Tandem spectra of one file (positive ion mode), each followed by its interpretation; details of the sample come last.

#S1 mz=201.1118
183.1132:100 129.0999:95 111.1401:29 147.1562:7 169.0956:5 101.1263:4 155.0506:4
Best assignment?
Ion formula probably C10H17O4+. A better scan would help confirm this. Much of the strong signal is not assigned to this ion. Retention 6.4 min.

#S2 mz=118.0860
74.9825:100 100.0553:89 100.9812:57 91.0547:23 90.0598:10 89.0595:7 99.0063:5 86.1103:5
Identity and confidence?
Ion formula probably C5H12NO2+. A better scan would help confirm this. Much of the strong signal is not assigned to this ion. Retention 6.4 min.

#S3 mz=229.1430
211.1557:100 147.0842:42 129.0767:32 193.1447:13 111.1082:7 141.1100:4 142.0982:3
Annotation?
Ion formula probably C12H21O4+. A better scan would help confirm this. Much of the strong signal is not assigned to this ion. Retention 6.4 min.

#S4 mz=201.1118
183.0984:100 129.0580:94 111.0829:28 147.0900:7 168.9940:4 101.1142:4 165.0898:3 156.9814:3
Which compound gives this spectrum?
Ion formula probably C10H17O4+. A better scan would help confirm this. Much of the strong signal is not assigned to this ion. Retention 6.4 min.

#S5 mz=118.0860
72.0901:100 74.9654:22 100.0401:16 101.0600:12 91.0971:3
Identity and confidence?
Neutral losses: NH3 to 101.0600. Ion formula probably C5H12NO2+. Much of the strong signal is not assigned to this ion. Retention 6.4 min.

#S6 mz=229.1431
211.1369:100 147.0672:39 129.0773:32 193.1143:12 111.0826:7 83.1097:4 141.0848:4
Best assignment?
Ion formula probably C12H21O4+. A better scan would help confirm this. Much of the strong signal is not assigned to this ion. Retention 6.4 min.

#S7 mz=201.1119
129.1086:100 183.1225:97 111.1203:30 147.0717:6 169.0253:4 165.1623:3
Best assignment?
Ion formula probably C10H17O4+. A better scan would help confirm this. Much of the strong signal is not assigned to this ion. Retention 6.4 min.

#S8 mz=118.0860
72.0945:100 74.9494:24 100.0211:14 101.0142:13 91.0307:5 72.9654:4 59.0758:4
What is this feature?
Ion formula probably C5H12NO2+. Retention 6.4 min.

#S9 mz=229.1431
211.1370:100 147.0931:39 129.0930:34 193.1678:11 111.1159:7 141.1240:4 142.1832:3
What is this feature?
Ion formula probably C12H21O4+. Much of the strong signal is not assigned to this ion. Retention 6.4 min.

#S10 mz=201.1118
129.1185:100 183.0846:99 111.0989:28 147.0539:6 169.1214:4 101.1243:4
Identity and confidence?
Ion formula probably C10H17O4+. A better scan would help confirm this. Much of the strong signal is not assigned to this ion. Retention 6.4 min.

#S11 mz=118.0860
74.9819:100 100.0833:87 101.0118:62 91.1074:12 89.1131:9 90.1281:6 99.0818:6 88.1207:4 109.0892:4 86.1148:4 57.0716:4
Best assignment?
Ion formula probably C5H12NO2+. Much of the strong signal is not assigned to this ion. Retention 6.4 min.

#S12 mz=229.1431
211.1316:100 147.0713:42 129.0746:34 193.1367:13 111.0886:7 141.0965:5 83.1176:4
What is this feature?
Neutral losses: H2O to 211.1316. Ion formula probably C12H21O4+. A better scan would help confirm this. Retention 6.4 min.

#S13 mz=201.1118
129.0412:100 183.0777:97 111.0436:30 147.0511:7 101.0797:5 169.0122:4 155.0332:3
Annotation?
Ion formula probably C10H17O4+. A better scan would help confirm this. Much of the strong signal is not assigned to this ion. Retention 6.4 min.

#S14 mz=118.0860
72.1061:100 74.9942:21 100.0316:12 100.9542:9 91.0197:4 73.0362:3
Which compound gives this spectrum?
Ion formula probably C5H12NO2+. Much of the strong signal is not assigned to this ion. Retention 6.4 min.

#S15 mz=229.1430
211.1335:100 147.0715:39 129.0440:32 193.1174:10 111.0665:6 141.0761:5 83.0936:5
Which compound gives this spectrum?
Neutral losses: H2O to 211.1335. Ion formula probably C12H21O4+. A better scan would help confirm this. Retention 6.4 min.

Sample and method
Organism: Homo sapiens
Instrument: LTQ Orbitrap Velos (Thermo Scientific)
Study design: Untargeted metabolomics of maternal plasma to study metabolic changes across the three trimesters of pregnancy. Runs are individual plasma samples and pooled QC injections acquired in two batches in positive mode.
Material: maternal plasma
Dataset: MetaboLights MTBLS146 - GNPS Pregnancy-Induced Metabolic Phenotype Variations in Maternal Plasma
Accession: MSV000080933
